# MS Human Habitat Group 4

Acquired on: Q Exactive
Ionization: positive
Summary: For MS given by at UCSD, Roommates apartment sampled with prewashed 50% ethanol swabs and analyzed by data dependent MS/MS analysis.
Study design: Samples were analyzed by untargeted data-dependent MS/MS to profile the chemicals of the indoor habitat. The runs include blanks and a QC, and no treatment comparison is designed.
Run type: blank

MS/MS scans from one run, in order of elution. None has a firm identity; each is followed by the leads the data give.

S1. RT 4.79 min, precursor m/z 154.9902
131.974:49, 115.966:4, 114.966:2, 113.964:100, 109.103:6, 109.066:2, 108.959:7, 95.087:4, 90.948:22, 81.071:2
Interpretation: Likely iron adduct ion: FeC4H7N2O+. Estimated probability 0.92.

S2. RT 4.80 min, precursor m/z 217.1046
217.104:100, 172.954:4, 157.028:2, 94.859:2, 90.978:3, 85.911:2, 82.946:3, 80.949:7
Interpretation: Likely inorganic or metal-containing ion. Estimated probability 0.80.

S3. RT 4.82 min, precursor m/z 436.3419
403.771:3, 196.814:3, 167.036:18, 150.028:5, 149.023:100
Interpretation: C26H46NO4+; most likely C26H42O4 as [M+NH4]+. No structure assigned. Likely class: Benzene and substituted derivatives. Estimated probability 0.84.
Peak assignments: m/z 149.023 C8H5O3+
Structure candidates for C26H42O4 [M+NH4]+, most likely first: 0.10 Dinonyl phthalate, CCCCCCCCCOC(=O)c1ccccc1C(=O)OCCCCCCCCC | 0.03 dinonan-2-yl benzene-1,3-dicarboxylate, CCCCCCCC(C)OC(=O)c1cccc(C(=O)OC(C)CCCCCCC)c1 | 0.03 Di(2,6-dimethyl-4-heptyl) phthalate, CC(C)CC(CC(C)C)OC(=O)c1ccccc1C(=O)OC(CC(C)C)CC(C)C | 0.84 something else

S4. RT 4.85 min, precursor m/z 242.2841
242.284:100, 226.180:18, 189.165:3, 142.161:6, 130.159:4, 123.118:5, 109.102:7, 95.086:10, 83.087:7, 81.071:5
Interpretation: Ion formula probably C16H36N+.

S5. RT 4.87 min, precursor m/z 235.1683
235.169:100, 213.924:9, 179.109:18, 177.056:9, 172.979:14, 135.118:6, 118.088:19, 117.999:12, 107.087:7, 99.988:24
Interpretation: Ion formula probably C15H23O2+. A better scan would help confirm this.

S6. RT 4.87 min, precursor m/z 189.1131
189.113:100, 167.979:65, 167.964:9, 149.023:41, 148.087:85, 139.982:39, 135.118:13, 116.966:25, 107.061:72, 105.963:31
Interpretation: Ion formula probably C10H13N4+. This spectrum alone may not be enough to confirm it.

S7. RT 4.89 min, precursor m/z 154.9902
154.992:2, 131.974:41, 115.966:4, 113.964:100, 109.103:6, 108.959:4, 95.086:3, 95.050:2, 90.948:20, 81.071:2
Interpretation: Likely iron adduct ion: FeC4H7N2O+. Estimated probability 0.92.

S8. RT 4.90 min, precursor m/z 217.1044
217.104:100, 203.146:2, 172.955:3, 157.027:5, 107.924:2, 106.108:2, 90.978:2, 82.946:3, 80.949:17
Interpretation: Likely inorganic or metal-containing ion. Estimated probability 0.80.

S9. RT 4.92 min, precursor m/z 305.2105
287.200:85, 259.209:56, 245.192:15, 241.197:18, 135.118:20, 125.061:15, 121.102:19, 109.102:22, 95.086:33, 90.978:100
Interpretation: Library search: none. No confident formula. Neutral losses: H2O to 287.200. Small ions: 121.102 C9H13+, 95.086 C7H11+.

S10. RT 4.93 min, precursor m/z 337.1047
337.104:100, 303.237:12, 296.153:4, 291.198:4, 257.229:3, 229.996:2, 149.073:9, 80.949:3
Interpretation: Ion formula probably C18H18NaO5+. This ion alone may not settle the call.

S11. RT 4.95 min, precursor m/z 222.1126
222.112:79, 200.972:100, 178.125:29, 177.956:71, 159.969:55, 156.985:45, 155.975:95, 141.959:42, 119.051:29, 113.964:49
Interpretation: Ion formula probably C12H16NO3+. This spectrum alone may not be enough to confirm it. Some main peaks are unassigned, so the spectrum may be mixed.

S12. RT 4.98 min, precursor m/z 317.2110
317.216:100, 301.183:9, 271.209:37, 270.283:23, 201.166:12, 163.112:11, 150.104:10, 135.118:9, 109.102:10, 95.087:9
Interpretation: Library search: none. No confident formula. Small ions: 163.112 C11H15O+, 135.118 C10H15+, 109.102 C8H13+.

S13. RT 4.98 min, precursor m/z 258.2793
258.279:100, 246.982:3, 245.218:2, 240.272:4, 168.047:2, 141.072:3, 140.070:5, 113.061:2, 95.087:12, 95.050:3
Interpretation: Ion formula probably C16H36NO+. A better scan would help confirm this.

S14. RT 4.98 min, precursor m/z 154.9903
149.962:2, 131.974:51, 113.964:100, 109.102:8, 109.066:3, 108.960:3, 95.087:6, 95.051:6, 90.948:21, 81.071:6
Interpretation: Likely iron adduct ion: FeC4H7N2O+. Estimated probability 0.92.

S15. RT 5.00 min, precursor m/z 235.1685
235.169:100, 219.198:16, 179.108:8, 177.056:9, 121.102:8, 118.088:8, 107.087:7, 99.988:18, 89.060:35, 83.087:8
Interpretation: Ion formula probably C15H23O2+. Estimated probability 0.86.
Peak assignments: m/z 83.087 C6H11+ | m/z 107.087 C8H11+ | m/z 121.102 C9H13+ | m/z 179.108 C11H15O2+ (C4H8 lost) | m/z 235.169 C15H23O2+ precursor

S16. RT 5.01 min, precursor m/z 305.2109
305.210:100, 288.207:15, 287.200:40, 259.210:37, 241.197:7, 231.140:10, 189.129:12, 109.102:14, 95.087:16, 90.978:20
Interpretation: C19H29O3+; most likely C19H28O3 as [M+H]+. No structure assigned. Estimated probability 0.88.
Peak assignments: m/z 95.087 C7H11+ | m/z 109.102 C8H13+ | m/z 189.129 C13H17O+ | m/z 231.140 C15H19O2+ (C4H10O lost) | m/z 241.197 C18H25+ (CH2O2 + H2O lost) | m/z 287.200 C19H27O2+ (H2O lost) | m/z 305.210 C19H29O3+ precursor

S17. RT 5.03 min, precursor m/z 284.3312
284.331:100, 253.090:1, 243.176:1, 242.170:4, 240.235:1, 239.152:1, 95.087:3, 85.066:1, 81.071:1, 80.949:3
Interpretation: Ion formula probably C19H42N+. A better scan would help confirm this.

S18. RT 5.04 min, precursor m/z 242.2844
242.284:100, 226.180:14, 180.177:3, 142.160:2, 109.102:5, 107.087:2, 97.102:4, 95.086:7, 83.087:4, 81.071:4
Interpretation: Ion formula probably C16H36N+.

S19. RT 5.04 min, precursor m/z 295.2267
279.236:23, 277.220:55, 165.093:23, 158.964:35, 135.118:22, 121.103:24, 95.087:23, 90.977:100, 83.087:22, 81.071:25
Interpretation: Ion formula C18H31O3+; adduct and structure open. Some main peaks are unassigned, so the spectrum may be mixed.

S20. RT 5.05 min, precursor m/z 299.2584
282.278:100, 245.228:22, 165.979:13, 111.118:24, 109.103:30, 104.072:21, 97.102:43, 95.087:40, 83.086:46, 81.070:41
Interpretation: Ion formula C18H35O3+; adduct and structure open. A better scan would help confirm this.

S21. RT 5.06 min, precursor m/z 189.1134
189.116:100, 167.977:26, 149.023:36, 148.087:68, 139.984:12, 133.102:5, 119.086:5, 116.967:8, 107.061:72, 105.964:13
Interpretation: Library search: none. No confident formula. Small ions: 148.087 C8H10N3+, 107.061 C6H7N2+.

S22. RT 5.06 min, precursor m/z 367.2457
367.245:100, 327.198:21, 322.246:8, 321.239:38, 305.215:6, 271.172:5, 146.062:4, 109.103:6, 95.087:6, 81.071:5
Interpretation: Ion formula probably C19H36NaO5+. A better scan would help confirm this.

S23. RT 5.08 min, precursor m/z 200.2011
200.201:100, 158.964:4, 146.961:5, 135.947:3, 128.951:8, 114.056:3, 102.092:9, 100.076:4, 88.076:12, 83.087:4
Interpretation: C12H26NO+; most likely C12H25NO as [M+H]+. No structure assigned.

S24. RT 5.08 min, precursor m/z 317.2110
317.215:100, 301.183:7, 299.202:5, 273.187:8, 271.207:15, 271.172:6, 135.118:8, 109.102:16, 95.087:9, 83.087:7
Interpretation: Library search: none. No confident formula. Neutral losses: H2O to 299.202, CH2O2 to 271.207.

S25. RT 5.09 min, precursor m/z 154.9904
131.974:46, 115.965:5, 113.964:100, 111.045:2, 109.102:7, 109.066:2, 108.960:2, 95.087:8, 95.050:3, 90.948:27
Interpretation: Likely iron adduct ion: FeC4H7N2O+. Estimated probability 0.92.

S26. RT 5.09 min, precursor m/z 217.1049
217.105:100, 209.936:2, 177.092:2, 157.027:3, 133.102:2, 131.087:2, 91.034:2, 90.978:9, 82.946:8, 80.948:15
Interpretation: Likely inorganic or metal-containing ion. Estimated probability 0.80.

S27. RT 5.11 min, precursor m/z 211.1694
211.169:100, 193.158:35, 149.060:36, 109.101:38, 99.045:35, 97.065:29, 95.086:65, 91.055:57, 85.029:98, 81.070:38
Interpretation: C13H23O2+; most likely C13H22O2 as [M+H]+. No structure assigned. Estimated probability 0.82.
Peak assignments: m/z 81.070 C6H9+ | m/z 85.029 C4H5O2+ | m/z 91.055 C7H7+ | m/z 95.086 C7H11+ | m/z 97.065 C6H9O+ | m/z 99.045 C5H7O2+ | m/z 109.101 C8H13+ | m/z 193.158 C13H21O+ (H2O lost) | m/z 211.169 C13H23O2+ precursor

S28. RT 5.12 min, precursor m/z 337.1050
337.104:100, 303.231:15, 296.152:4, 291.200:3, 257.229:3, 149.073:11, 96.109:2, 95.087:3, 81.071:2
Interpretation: Ion formula probably C18H18NaO5+. A better scan would help confirm this.

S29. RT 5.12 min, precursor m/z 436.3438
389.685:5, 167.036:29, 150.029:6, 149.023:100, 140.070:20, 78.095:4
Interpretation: Ion formula probably C26H46NO4+. Estimated probability 0.72.
Peak assignments: m/z 149.023 C8H5O3+

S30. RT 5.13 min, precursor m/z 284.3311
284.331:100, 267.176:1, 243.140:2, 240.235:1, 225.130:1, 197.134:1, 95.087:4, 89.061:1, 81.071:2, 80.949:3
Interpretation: Ion formula probably C19H42N+. A better scan would help confirm this.

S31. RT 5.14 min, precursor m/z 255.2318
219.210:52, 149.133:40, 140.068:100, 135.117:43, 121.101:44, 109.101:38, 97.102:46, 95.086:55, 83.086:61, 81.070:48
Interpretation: Ion formula C16H31O2+; adduct and structure open. Likely class: Fatty Acyls. Estimated probability 1.00.
Peak assignments: m/z 81.070 C6H9+ | m/z 83.086 C6H11+ | m/z 95.086 C7H11+ | m/z 97.102 C7H13+ | m/z 109.101 C8H13+ | m/z 121.101 C9H13+ | m/z 135.117 C10H15+ | m/z 219.210 C16H27+ (2 H2O lost)

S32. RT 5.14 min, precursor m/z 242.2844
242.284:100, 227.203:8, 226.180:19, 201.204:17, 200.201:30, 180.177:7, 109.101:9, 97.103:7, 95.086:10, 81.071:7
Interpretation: Ion formula probably C16H36N+. A better scan would help confirm this.

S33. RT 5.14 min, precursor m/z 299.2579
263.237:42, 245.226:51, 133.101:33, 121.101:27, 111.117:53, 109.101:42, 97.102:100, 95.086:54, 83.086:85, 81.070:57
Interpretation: C18H35O3+; most likely C18H34O3 as [M+H]+. No structure assigned. Estimated probability 0.80.
Peak assignments: m/z 81.070 C6H9+ | m/z 83.086 C6H11+ | m/z 95.086 C7H11+ | m/z 97.102 C7H13+ | m/z 109.101 C8H13+ | m/z 111.117 C8H15+ | m/z 121.101 C9H13+ | m/z 133.101 C10H13+ | m/z 263.237 C18H31O+ (2 H2O lost)
Structure candidates for C18H34O3 [M+H]+, most likely first: 0.31 FA 18:1+1O, CCCCCCCCC1OC1CCCCCCCC(=O)O | 0.05 10-Oxooctadecanoic acid, CCCCCCCCC(=O)CCCCCCCCC(=O)O | 0.04 12-Oxooctadecanoic acid, CCCCCCC(=O)CCCCCCCCCCC(=O)O | 0.60 something else

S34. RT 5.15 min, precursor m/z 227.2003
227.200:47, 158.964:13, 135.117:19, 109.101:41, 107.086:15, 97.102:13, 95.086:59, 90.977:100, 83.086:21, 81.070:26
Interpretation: C14H27O2+; most likely C14H26O2 as [M+H]+. No structure assigned. Estimated probability 0.98.
Peak assignments: m/z 81.070 C6H9+ | m/z 83.086 C6H11+ | m/z 95.086 C7H11+ | m/z 97.102 C7H13+ | m/z 107.086 C8H11+ | m/z 109.101 C8H13+ | m/z 227.200 C14H27O2+ precursor
